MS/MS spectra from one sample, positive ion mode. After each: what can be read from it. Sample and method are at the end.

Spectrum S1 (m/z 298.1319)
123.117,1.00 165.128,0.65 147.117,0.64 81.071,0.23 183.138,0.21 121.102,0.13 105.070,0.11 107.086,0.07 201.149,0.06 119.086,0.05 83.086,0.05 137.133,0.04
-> Ranked ion formulas (unconfirmed): C14H21ClN3O2+ (score 0.31, explains 93%); C11H24NO6S+ (score 0.10, explains 77%). Fragments with one fitting formula: 147.117 C11H15+, 123.117 C9H15+, 121.102 C9H13+, 105.070 C8H9+, 81.071 C6H9+. Retention time: 4.7 min.

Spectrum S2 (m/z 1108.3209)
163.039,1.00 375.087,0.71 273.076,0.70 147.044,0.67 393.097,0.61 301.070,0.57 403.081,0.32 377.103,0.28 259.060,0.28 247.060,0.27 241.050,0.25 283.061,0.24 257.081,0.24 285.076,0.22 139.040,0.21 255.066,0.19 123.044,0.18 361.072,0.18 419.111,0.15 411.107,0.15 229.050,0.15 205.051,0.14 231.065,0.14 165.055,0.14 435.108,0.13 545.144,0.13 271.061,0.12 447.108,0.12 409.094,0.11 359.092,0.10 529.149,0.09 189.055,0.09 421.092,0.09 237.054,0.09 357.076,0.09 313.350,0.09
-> Fragments with one fitting formula: 139.040 C7H7O3+, 123.044 C7H7O2+. Retention time: 4.7 min.

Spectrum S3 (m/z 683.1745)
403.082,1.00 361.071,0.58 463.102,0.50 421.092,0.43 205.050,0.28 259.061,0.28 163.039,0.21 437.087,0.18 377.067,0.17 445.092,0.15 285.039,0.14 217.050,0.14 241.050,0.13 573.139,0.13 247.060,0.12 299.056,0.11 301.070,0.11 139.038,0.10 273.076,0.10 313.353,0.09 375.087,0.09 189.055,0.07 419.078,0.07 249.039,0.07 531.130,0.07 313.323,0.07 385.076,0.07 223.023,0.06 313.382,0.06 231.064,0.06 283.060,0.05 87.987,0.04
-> Ranked ion formulas (unconfirmed): C30H36O16P+ (score 0.44, explains 93%); C37H31O13+ (score 0.08, explains 90%). Retention time: 4.7 min.

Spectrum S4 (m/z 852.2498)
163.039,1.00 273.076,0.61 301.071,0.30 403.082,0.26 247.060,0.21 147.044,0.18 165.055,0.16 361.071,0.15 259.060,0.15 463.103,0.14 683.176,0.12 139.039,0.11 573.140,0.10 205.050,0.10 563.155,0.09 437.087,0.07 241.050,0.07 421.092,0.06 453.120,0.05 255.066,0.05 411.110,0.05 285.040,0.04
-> Tentatively Oc1ccc(C2c3c4c(c(O)c(C5c6ccc(O)cc6OC(c6ccc(O)c(O)c6)C5O)c3OC(c3ccc(O)c(O)c3)C2O)CC(O)C(c2ccc(O)c(O)c2)O4)c(O)c1 or a related isomer (C45H38O16, [M+NH4]+). Class: Flavonoids. Confidence 0.52. Retention time: 4.7 min.
Chance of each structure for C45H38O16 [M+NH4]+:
Fisetinidol-(4beta->8)-catechin-(6->4beta)-ent-fisetinidol, Oc1ccc2c(c1)OC(c1ccc(O)c(O)c1)C(O)C2c1c(O)c2c(c(C3c4ccc(O)cc4OC(c4ccc(O)c(O)c4)C3O)c1O)OC(c1ccc(O)c(O)c1)C(O)C2 0.19
Oc1ccc(C2c3c(O)c(C4c5ccc(O)cc5OC(c5ccc(O)c(O)c5)C4O)c4c(c3OC(c3ccc(O)c(O)c3)C2O)CC(O)C(c2ccc(O)c(O)c2)O4)c(O)c1 0.10
Oc1ccc(C2c3c4c(c(O)c(C5c6ccc(O)cc6OC(c6ccc(O)c(O)c6)C5O)c3OC(c3ccc(O)c(O)c3)C2O)CC(O)C(c2ccc(O)c(O)c2)O4)c(O)c1 0.03
other 0.68

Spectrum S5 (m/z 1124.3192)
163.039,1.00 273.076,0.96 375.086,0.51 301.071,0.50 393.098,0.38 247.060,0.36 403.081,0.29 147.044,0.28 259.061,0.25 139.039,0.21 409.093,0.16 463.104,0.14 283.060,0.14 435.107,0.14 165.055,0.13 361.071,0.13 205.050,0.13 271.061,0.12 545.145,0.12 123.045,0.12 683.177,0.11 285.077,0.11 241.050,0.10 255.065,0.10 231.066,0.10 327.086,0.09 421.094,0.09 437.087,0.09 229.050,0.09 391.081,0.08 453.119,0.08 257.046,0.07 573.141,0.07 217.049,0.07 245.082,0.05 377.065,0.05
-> Likely formula C60H50O21 ([M+NH4]+, ion C60H54NO21+). Class: Flavonoids. Confidence 0.80. Retention time: 4.7 min.
Chance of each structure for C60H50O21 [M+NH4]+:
Oc1ccc2c(c1)OC(c1ccc(O)c(O)c1)C(O)C2c1cc2c(cc1O)OC(c1ccc(O)c(O)c1)C(O)C2c1c(O)c(C2c3ccc(O)cc3OC(c3ccc(O)c(O)c3)C2O)c(O)c2c1OC(c1ccc(O)c(O)c1)C(O)C2 0.14
Oc1ccc2c(c1)OC(c1ccc(O)c(O)c1)C(O)C2c1cc2c(cc1O)OC(c1ccc(O)c(O)c1)C(O)C2c1cc2c(cc1O)OC(c1ccc(O)c(O)c1)C(O)C2c1c(O)cc2c(c1O)CC(O)C(c1ccc(O)c(O)c1)O2 0.07
Oc1ccc2c(c1)OC(c1ccc(O)c(O)c1)C(O)C2c1cc2c(cc1O)OC(c1ccc(O)c(O)c1)C(O)C2c1c(O)c2c(c(C3c4ccc(O)cc4OC(c4ccc(O)c(O)c4)C3O)c1O)OC(c1ccc(O)c(O)c1)C(O)C2 0.04
other 0.75

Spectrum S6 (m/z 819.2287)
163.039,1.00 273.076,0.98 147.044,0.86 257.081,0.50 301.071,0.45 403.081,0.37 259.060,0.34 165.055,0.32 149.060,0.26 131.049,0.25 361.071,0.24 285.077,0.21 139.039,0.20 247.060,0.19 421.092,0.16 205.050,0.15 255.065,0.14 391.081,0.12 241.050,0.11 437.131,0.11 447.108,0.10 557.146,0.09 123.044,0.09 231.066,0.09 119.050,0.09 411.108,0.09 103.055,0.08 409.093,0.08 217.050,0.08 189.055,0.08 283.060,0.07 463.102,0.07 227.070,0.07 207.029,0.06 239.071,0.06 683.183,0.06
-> Likely formula C45H38O15 ([M+H]+, ion C45H39O15+). Class: Flavonoids. Confidence 0.99. Retention time: 4.7 min.
Chance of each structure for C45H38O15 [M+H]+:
Oc1ccc(C2c3c(O)c(C4CC(c5ccc(O)c(O)c5)Oc5cc(O)ccc54)c4c(c3OC(c3ccc(O)c(O)c3)C2O)CC(O)C(c2ccc(O)c(O)c2)O4)c(O)c1 (in silico) 0.07
Oc1ccc(C2c3c4c(c(O)c(C5CC(c6ccc(O)c(O)c6)Oc6cc(O)ccc65)c3OC(c3ccc(O)c(O)c3)C2O)CC(O)C(c2ccc(O)c(O)c2)O4)c(O)c1 (in silico) 0.03
other 0.90

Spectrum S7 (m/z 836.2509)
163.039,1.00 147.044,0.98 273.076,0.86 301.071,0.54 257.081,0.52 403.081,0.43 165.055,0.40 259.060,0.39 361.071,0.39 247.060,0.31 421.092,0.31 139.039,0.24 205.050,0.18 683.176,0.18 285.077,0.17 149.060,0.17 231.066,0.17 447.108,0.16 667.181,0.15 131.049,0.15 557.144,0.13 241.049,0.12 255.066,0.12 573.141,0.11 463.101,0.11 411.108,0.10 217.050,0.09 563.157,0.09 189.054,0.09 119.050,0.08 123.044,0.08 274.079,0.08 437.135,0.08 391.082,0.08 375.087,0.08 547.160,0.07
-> Likely formula C45H38O15 ([M+NH4]+, ion C45H42NO15+). Class: Flavonoids. Confidence 0.98. Retention time: 4.8 min.
Chance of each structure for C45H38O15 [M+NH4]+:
Oc1ccc(C2c3c(O)c(C4CC(c5ccc(O)c(O)c5)Oc5cc(O)ccc54)c4c(c3OC(c3ccc(O)c(O)c3)C2O)CC(O)C(c2ccc(O)c(O)c2)O4)c(O)c1 (in silico) 0.07
Oc1ccc(C2c3c4c(c(O)c(C5CC(c6ccc(O)c(O)c6)Oc6cc(O)ccc65)c3OC(c3ccc(O)c(O)c3)C2O)CC(O)C(c2ccc(O)c(O)c2)O4)c(O)c1 (in silico) 0.04
other 0.89

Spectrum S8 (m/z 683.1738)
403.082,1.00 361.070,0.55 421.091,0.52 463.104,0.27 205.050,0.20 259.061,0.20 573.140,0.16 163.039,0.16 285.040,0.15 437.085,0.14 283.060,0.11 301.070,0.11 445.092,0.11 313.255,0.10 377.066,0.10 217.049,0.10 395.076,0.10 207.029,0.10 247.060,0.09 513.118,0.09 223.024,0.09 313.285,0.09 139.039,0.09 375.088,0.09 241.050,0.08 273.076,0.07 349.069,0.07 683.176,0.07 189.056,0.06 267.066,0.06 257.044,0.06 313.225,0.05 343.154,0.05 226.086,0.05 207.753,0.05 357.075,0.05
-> Ranked ion formulas (unconfirmed): C35H32NaO13+ (score 0.20, explains 96%). Retention time: 4.8 min.

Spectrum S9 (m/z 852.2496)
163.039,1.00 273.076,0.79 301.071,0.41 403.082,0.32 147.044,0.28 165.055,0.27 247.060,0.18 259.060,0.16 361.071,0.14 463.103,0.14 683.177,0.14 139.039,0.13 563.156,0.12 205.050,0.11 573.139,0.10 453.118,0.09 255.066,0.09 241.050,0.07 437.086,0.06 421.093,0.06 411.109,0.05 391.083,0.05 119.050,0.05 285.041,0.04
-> Tentatively Oc1ccc(C2c3c4c(c(O)c(C5c6ccc(O)cc6OC(c6ccc(O)c(O)c6)C5O)c3OC(c3ccc(O)c(O)c3)C2O)CC(O)C(c2ccc(O)c(O)c2)O4)c(O)c1 or a related isomer (C45H38O16, [M+NH4]+). Class: Flavonoids. Confidence 0.52. Retention time: 4.8 min.
Chance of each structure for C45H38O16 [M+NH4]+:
Fisetinidol-(4beta->8)-catechin-(6->4beta)-ent-fisetinidol, Oc1ccc2c(c1)OC(c1ccc(O)c(O)c1)C(O)C2c1c(O)c2c(c(C3c4ccc(O)cc4OC(c4ccc(O)c(O)c4)C3O)c1O)OC(c1ccc(O)c(O)c1)C(O)C2 0.19
Oc1ccc(C2c3c(O)c(C4c5ccc(O)cc5OC(c5ccc(O)c(O)c5)C4O)c4c(c3OC(c3ccc(O)c(O)c3)C2O)CC(O)C(c2ccc(O)c(O)c2)O4)c(O)c1 0.10
Oc1ccc(C2c3c4c(c(O)c(C5c6ccc(O)cc6OC(c6ccc(O)c(O)c6)C5O)c3OC(c3ccc(O)c(O)c3)C2O)CC(O)C(c2ccc(O)c(O)c2)O4)c(O)c1 0.03
other 0.68

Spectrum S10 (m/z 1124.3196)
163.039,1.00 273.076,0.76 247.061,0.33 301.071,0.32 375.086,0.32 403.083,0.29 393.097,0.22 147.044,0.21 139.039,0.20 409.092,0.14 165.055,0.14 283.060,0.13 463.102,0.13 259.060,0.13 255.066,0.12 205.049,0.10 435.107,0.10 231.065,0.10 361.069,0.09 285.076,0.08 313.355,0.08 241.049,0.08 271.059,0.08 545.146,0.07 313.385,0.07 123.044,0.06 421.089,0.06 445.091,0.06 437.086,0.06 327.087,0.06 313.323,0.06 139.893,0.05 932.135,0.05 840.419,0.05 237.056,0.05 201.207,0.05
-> Likely formula C60H50O21 ([M+NH4]+, ion C60H54NO21+). Class: Flavonoids. Confidence 0.79. Retention time: 4.8 min.
Chance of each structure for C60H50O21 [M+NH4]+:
Oc1ccc2c(c1)OC(c1ccc(O)c(O)c1)C(O)C2c1cc2c(cc1O)OC(c1ccc(O)c(O)c1)C(O)C2c1c(O)c(C2c3ccc(O)cc3OC(c3ccc(O)c(O)c3)C2O)c(O)c2c1OC(c1ccc(O)c(O)c1)C(O)C2 0.14
Oc1ccc2c(c1)OC(c1ccc(O)c(O)c1)C(O)C2c1cc2c(cc1O)OC(c1ccc(O)c(O)c1)C(O)C2c1cc2c(cc1O)OC(c1ccc(O)c(O)c1)C(O)C2c1c(O)cc2c(c1O)CC(O)C(c1ccc(O)c(O)c1)O2 0.07
Oc1ccc2c(c1)OC(c1ccc(O)c(O)c1)C(O)C2c1cc2c(cc1O)OC(c1ccc(O)c(O)c1)C(O)C2c1c(O)c2c(c(C3c4ccc(O)cc4OC(c4ccc(O)c(O)c4)C3O)c1O)OC(c1ccc(O)c(O)c1)C(O)C2 0.04
other 0.75

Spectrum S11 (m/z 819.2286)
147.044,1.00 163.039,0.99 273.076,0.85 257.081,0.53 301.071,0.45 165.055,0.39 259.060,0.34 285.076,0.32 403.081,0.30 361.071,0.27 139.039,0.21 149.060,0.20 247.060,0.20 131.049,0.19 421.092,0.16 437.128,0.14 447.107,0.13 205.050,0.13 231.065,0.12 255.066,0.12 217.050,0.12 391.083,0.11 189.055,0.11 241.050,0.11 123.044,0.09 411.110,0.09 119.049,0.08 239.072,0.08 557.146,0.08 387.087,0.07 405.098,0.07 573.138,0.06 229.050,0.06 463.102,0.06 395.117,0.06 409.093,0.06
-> Likely formula C45H38O15 ([M+H]+, ion C45H39O15+). Class: Flavonoids. Confidence 0.99. Retention time: 4.8 min.
Chance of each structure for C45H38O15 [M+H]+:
Oc1ccc(C2c3c(O)c(C4CC(c5ccc(O)c(O)c5)Oc5cc(O)ccc54)c4c(c3OC(c3ccc(O)c(O)c3)C2O)CC(O)C(c2ccc(O)c(O)c2)O4)c(O)c1 (in silico) 0.07
Oc1ccc(C2c3c4c(c(O)c(C5CC(c6ccc(O)c(O)c6)Oc6cc(O)ccc65)c3OC(c3ccc(O)c(O)c3)C2O)CC(O)C(c2ccc(O)c(O)c2)O4)c(O)c1 (in silico) 0.03
other 0.90

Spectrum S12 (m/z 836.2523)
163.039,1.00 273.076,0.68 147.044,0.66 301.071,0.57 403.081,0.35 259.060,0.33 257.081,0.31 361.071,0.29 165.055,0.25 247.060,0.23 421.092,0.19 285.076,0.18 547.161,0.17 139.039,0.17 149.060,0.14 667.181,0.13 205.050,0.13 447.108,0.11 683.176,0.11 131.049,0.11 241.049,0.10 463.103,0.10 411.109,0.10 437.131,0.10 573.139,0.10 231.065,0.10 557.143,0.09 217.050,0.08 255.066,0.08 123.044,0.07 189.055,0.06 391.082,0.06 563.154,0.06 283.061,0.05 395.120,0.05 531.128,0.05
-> Likely formula C45H38O15 ([M+NH4]+, ion C45H42NO15+). Class: Flavonoids. Confidence 0.98. Retention time: 4.9 min.
Chance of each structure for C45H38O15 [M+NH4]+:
Oc1ccc(C2c3c(O)c(C4CC(c5ccc(O)c(O)c5)Oc5cc(O)ccc54)c4c(c3OC(c3ccc(O)c(O)c3)C2O)CC(O)C(c2ccc(O)c(O)c2)O4)c(O)c1 (in silico) 0.07
Oc1ccc(C2c3c4c(c(O)c(C5CC(c6ccc(O)c(O)c6)Oc6cc(O)ccc65)c3OC(c3ccc(O)c(O)c3)C2O)CC(O)C(c2ccc(O)c(O)c2)O4)c(O)c1 (in silico) 0.04
other 0.89

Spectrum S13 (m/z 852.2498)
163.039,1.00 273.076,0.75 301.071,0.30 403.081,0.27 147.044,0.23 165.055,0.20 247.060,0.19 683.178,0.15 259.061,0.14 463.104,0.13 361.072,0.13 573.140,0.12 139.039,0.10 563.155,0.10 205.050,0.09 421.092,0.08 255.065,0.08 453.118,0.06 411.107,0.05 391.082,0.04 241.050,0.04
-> Tentatively Oc1ccc(C2c3c4c(c(O)c(C5c6ccc(O)cc6OC(c6ccc(O)c(O)c6)C5O)c3OC(c3ccc(O)c(O)c3)C2O)CC(O)C(c2ccc(O)c(O)c2)O4)c(O)c1 or a related isomer (C45H38O16, [M+NH4]+). Class: Flavonoids. Confidence 0.52. Retention time: 4.9 min.
Chance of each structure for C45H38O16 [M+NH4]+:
Fisetinidol-(4beta->8)-catechin-(6->4beta)-ent-fisetinidol, Oc1ccc2c(c1)OC(c1ccc(O)c(O)c1)C(O)C2c1c(O)c2c(c(C3c4ccc(O)cc4OC(c4ccc(O)c(O)c4)C3O)c1O)OC(c1ccc(O)c(O)c1)C(O)C2 0.19
Oc1ccc(C2c3c(O)c(C4c5ccc(O)cc5OC(c5ccc(O)c(O)c5)C4O)c4c(c3OC(c3ccc(O)c(O)c3)C2O)CC(O)C(c2ccc(O)c(O)c2)O4)c(O)c1 0.10
Oc1ccc(C2c3c4c(c(O)c(C5c6ccc(O)cc6OC(c6ccc(O)c(O)c6)C5O)c3OC(c3ccc(O)c(O)c3)C2O)CC(O)C(c2ccc(O)c(O)c2)O4)c(O)c1 0.03
other 0.68

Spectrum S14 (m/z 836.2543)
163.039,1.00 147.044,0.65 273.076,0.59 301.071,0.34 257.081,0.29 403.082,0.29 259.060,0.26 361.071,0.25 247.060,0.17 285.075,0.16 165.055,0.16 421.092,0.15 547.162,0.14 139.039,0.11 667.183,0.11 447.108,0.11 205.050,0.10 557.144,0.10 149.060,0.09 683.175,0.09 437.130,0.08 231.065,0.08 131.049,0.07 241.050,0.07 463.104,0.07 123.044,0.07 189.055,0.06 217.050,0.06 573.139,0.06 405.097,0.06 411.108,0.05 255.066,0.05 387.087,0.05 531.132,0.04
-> Likely formula C45H38O15 ([M+NH4]+, ion C45H42NO15+). Class: Flavonoids. Confidence 0.98. Retention time: 4.9 min.
Chance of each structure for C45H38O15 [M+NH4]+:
Oc1ccc(C2c3c(O)c(C4CC(c5ccc(O)c(O)c5)Oc5cc(O)ccc54)c4c(c3OC(c3ccc(O)c(O)c3)C2O)CC(O)C(c2ccc(O)c(O)c2)O4)c(O)c1 (in silico) 0.07
Oc1ccc(C2c3c4c(c(O)c(C5CC(c6ccc(O)c(O)c6)Oc6cc(O)ccc65)c3OC(c3ccc(O)c(O)c3)C2O)CC(O)C(c2ccc(O)c(O)c2)O4)c(O)c1 (in silico) 0.04
other 0.89

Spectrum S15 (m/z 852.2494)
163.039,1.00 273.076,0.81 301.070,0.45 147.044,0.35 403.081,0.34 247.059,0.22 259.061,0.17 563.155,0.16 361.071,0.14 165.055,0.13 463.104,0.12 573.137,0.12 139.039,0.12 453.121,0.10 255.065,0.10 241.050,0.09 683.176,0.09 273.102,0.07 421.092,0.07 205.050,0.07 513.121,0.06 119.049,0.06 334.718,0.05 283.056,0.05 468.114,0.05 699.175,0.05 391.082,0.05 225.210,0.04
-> Tentatively Oc1ccc(C2c3c4c(c(O)c(C5c6ccc(O)cc6OC(c6ccc(O)c(O)c6)C5O)c3OC(c3ccc(O)c(O)c3)C2O)CC(O)C(c2ccc(O)c(O)c2)O4)c(O)c1 or a related isomer (C45H38O16, [M+NH4]+). Class: Flavonoids. Confidence 0.52. Retention time: 5.0 min.
Chance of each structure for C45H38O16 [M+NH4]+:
Fisetinidol-(4beta->8)-catechin-(6->4beta)-ent-fisetinidol, Oc1ccc2c(c1)OC(c1ccc(O)c(O)c1)C(O)C2c1c(O)c2c(c(C3c4ccc(O)cc4OC(c4ccc(O)c(O)c4)C3O)c1O)OC(c1ccc(O)c(O)c1)C(O)C2 0.19
Oc1ccc(C2c3c(O)c(C4c5ccc(O)cc5OC(c5ccc(O)c(O)c5)C4O)c4c(c3OC(c3ccc(O)c(O)c3)C2O)CC(O)C(c2ccc(O)c(O)c2)O4)c(O)c1 0.10
Oc1ccc(C2c3c4c(c(O)c(C5c6ccc(O)cc6OC(c6ccc(O)c(O)c6)C5O)c3OC(c3ccc(O)c(O)c3)C2O)CC(O)C(c2ccc(O)c(O)c2)O4)c(O)c1 0.03
other 0.68

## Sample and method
Organism: Psychotria insularum
Mass spectrometer: Q Exactive
Preparation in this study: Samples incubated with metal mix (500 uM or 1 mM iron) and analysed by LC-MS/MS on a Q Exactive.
Material: leaf extract
Treatment: no metal added
Title: 10142020 Fe binding compounds
Tags: psychotria insularum, leaf extract, iron-binding, flavonol glycosides
Repository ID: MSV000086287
